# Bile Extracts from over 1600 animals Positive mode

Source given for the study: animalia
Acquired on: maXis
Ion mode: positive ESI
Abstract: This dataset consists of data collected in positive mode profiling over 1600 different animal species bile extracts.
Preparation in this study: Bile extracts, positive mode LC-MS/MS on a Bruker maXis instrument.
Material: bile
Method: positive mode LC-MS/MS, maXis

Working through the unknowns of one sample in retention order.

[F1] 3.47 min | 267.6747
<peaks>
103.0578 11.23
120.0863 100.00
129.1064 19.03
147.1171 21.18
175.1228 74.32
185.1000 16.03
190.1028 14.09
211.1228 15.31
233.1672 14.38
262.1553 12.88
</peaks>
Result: Unassigned.

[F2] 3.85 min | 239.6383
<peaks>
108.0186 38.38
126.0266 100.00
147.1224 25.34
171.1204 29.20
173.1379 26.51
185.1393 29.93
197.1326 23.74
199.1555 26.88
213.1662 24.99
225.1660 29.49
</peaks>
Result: No annotation.

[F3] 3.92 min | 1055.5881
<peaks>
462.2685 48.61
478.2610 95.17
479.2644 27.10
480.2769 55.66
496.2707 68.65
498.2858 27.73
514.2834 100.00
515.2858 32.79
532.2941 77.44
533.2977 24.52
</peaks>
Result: Ion formula probably C54H91N2O14S2+. This scan alone may not settle the call. Confidence 0.69.
Candidates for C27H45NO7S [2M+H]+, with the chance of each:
- 0.11 CC(CCC(=O)NC(CO)CS(=O)(=O)O)C1CCC2C3C(=O)CC4CC(O)CCC4(C)C3CCC12C (in silico)
- 0.89 none of these

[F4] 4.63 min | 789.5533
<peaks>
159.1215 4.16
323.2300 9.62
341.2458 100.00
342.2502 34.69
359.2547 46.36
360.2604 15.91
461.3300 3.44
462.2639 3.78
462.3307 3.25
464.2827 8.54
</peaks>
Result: Ion formula C46H77O10+; adduct and structure open. This scan alone may not settle the call. Confidence 0.94.
Fragment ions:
- 341.2458 C23H33O2+
- 359.2547 C23H35O3+
Candidates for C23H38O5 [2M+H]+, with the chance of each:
- 0.30 Norcholic acid, CC(CC(=O)O)C1CCC2C3C(O)CC4CC(O)CCC4(C)C3CC(O)C12C
- 0.12 Noravicholic acid, CC(CC(=O)O)C1C(O)CC2C3C(O)CC4CC(O)CCC4(C)C3CCC21C
- 0.58 none of these

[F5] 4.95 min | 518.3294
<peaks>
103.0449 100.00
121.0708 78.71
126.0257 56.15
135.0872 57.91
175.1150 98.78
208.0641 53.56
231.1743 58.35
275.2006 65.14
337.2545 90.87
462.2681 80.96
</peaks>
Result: Tentatively Taurodeoxycholic acid, CC(CCC(=O)NCCS(=O)(=O)O)C1CCC2C3CCC4CC(O)CCC4(C)C3CC(O)C12C or a related isomer (C26H45NO6S, [M+NH4]+). What was isolated is the M+1 isotope of that ion. Confidence 0.51.

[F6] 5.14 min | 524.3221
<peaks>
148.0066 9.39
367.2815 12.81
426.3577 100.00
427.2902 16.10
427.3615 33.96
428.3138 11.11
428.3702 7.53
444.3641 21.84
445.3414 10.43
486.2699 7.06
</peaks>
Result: Formula candidates: C25H50NO8S+ 0.23. Mass differences fit SO3 to 444.3641.

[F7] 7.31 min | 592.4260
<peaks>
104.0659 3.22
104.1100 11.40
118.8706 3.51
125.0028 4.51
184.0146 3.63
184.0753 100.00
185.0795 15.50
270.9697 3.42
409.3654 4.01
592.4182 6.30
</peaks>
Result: C31H63NO7P+; most likely C31H62NO7P as [M+H]+. No structure assigned. Class: Glycerophospholipids. Confidence 0.98.
Fragment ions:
- 184.0753 C12H10NO+
- 409.3654 C26H49O3+

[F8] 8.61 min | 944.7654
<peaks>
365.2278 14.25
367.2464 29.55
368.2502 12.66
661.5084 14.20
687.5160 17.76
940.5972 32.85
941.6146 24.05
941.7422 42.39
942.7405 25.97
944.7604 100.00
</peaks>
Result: Ion formula probably C61H102NO6+.

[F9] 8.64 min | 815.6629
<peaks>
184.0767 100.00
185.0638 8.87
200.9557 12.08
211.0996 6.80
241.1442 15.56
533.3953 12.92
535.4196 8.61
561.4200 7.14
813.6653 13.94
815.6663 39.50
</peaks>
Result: A weak lead: PC O-38:3, C46H88NO7P, [M+NH4]+. Confidence 0.59.
Fragment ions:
- 184.0767 C12H10NO+
- 533.3953 C29H58O6P+
- 535.4196 C28H60N2O5P+
- 815.6663 C46H92N2O7P+ precursor

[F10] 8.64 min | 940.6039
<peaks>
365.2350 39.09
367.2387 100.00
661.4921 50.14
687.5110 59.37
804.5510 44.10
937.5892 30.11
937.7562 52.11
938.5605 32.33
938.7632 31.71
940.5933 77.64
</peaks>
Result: A weak lead: PI 42:6, C51H87O13P, [M+H]+. What was isolated is the M+1 isotope of that ion. Confidence 0.57.

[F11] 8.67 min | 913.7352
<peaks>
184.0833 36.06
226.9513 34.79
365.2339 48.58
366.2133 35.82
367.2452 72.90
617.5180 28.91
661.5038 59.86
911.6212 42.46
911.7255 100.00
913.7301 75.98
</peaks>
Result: Unassigned.

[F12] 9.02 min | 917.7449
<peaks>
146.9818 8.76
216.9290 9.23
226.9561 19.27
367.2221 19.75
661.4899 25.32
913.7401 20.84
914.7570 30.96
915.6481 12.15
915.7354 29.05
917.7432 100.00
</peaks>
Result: Ion formula probably C58H100NaO6+. What was isolated is the M+2 isotope of that ion.

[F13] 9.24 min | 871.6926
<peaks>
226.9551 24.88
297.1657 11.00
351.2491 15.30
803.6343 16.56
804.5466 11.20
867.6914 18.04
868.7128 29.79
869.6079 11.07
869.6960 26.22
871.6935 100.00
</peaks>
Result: Mass differences fit C5H8 to 803.6343.

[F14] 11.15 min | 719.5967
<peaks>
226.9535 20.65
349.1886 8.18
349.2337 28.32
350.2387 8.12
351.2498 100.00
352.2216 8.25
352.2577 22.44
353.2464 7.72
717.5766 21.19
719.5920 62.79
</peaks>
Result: Ion formula probably C46H80NaO4+. Class: Steroids and steroid derivatives. Confidence 0.69.

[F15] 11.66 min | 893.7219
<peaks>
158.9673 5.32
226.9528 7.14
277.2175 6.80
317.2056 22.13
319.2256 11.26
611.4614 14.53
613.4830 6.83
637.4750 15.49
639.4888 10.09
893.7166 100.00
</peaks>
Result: Ion formula probably C55H98NaO7+.
Fragment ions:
- 277.2175 C18H29O2+
- 317.2056 C18H30NaO3+
- 637.4750 C39H66NaO5+
- 893.7166 C55H98NaO7+ precursor
